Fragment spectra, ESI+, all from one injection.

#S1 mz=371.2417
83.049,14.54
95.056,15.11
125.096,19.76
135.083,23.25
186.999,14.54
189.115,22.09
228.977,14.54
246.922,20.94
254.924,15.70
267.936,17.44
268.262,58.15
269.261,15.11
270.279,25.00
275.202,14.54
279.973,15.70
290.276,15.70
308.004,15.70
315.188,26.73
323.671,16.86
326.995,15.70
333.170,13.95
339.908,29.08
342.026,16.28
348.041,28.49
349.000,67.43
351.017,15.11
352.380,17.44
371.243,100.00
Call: Best ion formula, uncertain: C20H35O6+. This scan alone may not settle the call. Much of the strong signal is not assigned to this ion. RT 5.3 min.

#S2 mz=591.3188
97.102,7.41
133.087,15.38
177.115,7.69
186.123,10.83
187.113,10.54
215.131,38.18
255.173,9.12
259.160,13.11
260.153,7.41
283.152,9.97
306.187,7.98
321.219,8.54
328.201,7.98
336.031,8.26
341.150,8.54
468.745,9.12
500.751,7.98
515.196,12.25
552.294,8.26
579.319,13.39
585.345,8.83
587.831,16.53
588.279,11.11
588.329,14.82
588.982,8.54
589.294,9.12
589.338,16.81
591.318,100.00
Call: By mass alone: 97.102 C7H13+. RT 4.6 min.

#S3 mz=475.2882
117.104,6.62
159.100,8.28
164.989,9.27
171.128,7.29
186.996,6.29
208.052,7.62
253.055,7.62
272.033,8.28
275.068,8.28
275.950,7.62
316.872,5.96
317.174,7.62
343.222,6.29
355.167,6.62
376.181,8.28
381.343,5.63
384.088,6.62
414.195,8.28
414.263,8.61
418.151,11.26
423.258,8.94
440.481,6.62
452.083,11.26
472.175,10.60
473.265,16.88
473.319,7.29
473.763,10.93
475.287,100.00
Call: The ion is C22H44NaO9+. This ion alone may not settle the call. RT 4.8 min.

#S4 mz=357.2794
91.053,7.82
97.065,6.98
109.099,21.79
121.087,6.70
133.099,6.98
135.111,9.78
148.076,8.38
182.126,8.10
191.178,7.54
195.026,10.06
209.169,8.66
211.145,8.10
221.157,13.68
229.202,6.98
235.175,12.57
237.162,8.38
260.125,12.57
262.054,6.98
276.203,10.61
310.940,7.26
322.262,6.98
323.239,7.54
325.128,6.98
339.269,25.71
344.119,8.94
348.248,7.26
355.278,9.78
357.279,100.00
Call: Best ion formula, uncertain: C24H37O2+. This scan alone may not settle the call. RT 5.2 min.

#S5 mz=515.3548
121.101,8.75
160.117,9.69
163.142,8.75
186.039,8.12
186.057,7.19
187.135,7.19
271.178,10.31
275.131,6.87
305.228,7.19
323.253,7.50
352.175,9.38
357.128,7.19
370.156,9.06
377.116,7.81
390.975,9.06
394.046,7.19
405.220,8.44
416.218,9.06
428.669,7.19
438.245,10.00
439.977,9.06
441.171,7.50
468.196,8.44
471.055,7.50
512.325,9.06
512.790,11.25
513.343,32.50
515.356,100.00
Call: By mass alone: 121.101 C9H13+. RT 5.4 min.

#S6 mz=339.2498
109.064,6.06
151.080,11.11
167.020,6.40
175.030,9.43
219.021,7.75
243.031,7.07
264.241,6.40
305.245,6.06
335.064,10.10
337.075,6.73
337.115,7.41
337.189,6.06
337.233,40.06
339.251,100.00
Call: Best ion formula, uncertain: C18H36NaO4+. This scan alone may not settle the call. RT 5.4 min.

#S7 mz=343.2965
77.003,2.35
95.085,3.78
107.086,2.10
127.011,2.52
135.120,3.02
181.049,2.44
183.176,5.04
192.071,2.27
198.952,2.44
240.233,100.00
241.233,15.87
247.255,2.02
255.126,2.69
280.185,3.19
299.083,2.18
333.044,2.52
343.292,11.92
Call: The ion is C19H39N2O3+. This scan alone may not settle the call. (p = 0.97). RT 4.6 min.
Peak assignments: 343.292 = C19H39N2O3+ (precursor); 240.233 = C15H30NO+

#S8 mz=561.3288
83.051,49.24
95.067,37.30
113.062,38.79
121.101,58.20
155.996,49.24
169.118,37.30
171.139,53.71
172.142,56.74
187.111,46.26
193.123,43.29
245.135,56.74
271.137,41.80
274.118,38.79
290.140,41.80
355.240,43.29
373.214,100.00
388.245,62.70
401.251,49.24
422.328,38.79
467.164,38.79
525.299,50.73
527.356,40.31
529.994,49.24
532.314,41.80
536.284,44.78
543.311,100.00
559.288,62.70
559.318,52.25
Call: Best ion formula, uncertain: C28H49O11+. This scan alone may not settle the call. Much of the strong signal is not assigned to this ion. RT 4.8 min.

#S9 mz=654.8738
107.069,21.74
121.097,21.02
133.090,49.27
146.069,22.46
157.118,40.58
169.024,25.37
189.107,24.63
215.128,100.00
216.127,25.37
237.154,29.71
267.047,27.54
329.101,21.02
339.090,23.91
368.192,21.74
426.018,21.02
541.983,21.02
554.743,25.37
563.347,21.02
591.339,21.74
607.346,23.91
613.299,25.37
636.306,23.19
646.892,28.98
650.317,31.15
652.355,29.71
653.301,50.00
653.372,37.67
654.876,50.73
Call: By mass alone: 169.024 C6H5N2O4+, 121.097 C4H13N2O2+. RT 4.6 min.

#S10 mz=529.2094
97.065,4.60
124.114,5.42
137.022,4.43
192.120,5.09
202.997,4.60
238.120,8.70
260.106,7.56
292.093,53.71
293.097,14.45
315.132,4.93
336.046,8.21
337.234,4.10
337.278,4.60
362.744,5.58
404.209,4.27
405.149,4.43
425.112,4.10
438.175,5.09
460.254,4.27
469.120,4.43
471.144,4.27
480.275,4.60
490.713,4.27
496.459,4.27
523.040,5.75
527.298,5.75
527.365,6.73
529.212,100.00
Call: Likely Asperphenamate, O=C(NC(COC(=O)C(Cc1ccccc1)NC(=O)c1ccccc1)Cc1ccccc1)c1ccccc1 (C32H30N2O4, [M+Na]+). (p = 0.83). RT 5.6 min.
Peak assignments: 529.212 = C32H30N2NaO4+ (precursor); 405.149 = C28H21O3+; 292.093 = C16H15NNaO3+; 260.106 = C18H14NO+; 238.120 = C14H17NNaO+; 137.022 = C5H6NaO3+; 97.065 = C6H9O+
Candidates for C32H30N2O4 [M+Na]+, with the chance of each: Asperphenamate, O=C(NC(COC(=O)C(Cc1ccccc1)NC(=O)c1ccccc1)Cc1ccccc1)c1ccccc1 (0.83); something else (0.17)

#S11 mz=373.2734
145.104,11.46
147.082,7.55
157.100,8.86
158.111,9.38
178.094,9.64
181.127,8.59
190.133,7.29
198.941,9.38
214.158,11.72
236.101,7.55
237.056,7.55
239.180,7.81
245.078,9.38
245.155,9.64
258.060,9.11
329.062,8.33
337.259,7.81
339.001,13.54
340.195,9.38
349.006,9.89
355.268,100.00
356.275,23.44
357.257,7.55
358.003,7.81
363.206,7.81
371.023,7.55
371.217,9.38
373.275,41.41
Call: The ion is C24H37O3+. RT 4.5 min.

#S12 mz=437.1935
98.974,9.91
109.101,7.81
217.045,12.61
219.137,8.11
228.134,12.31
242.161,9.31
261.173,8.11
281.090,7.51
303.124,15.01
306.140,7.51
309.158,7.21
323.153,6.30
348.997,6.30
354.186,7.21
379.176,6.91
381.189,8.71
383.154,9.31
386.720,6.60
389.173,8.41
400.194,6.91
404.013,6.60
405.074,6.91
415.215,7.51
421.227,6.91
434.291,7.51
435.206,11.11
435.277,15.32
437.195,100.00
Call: Best ion formula, uncertain: C24H30NaO6+. This scan alone may not settle the call. RT 4.8 min.

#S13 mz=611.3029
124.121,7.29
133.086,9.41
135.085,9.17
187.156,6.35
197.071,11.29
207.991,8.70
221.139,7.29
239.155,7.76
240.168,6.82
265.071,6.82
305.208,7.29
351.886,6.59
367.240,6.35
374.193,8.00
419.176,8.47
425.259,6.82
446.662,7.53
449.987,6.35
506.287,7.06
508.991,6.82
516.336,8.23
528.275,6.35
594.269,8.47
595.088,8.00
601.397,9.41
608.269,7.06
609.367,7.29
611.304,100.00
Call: The ion is C29H48NaO12+. This scan alone may not settle the call. RT 4.9 min.

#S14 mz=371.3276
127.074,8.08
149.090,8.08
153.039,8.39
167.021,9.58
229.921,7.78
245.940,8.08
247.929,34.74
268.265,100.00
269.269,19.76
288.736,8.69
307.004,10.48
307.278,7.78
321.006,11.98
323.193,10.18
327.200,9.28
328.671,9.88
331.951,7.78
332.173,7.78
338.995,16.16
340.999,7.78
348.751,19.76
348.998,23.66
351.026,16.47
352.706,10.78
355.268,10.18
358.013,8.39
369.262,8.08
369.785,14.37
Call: Best ion formula, uncertain: C21H43N2O3+. This scan alone may not settle the call. Much of the strong signal is not assigned to this ion. RT 5.3 min.

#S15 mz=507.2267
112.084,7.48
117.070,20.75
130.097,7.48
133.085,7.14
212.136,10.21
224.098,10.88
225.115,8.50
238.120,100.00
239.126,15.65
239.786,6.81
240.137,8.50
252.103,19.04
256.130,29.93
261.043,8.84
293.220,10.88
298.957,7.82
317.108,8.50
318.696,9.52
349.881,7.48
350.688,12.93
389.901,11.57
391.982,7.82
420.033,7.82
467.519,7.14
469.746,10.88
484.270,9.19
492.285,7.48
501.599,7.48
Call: Likely Asperphenamate, O=C(NC(COC(=O)C(Cc1ccccc1)NC(=O)c1ccccc1)Cc1ccccc1)c1ccccc1 (C32H30N2O4, [M+H]+). RT 5.7 min.

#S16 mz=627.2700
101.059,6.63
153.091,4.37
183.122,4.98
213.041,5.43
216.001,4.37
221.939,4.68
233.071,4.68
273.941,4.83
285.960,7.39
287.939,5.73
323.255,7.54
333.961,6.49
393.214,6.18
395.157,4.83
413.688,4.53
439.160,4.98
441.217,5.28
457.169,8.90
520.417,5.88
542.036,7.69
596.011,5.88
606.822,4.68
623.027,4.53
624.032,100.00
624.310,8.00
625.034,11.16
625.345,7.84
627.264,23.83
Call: Best ion formula, uncertain: C36H39N2O8+. This ion alone may not settle the call. Much of the strong signal is not assigned to this ion. RT 4.9 min.

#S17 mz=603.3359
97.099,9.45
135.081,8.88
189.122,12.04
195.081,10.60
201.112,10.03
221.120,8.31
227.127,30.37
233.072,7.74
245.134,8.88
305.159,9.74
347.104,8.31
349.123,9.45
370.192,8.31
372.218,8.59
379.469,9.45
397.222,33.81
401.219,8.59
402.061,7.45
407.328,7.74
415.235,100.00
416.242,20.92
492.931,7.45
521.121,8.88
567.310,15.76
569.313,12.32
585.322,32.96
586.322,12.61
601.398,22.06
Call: The ion is C30H51O12+. This scan alone may not settle the call. RT 5.1 min.

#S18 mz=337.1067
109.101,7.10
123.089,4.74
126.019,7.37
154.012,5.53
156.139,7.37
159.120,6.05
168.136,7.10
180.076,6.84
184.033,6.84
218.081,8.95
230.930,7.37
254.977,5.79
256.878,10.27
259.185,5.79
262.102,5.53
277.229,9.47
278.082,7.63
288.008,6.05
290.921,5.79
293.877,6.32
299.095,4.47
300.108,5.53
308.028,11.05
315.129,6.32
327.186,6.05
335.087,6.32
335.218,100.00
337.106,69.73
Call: By mass alone: 156.139 C9H18NO+, 126.019 C5H4NO3+, 109.101 C8H13+. RT 5.2 min.

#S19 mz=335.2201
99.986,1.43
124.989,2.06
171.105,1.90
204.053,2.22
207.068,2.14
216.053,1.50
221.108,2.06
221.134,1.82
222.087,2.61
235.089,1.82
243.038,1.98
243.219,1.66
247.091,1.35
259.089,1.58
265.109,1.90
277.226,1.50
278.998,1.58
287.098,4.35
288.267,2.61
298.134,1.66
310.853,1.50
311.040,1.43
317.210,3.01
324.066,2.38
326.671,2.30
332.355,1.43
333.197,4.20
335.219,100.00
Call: Best ion formula, uncertain: C20H31O4+. This scan alone may not settle the call. RT 5.1 min.
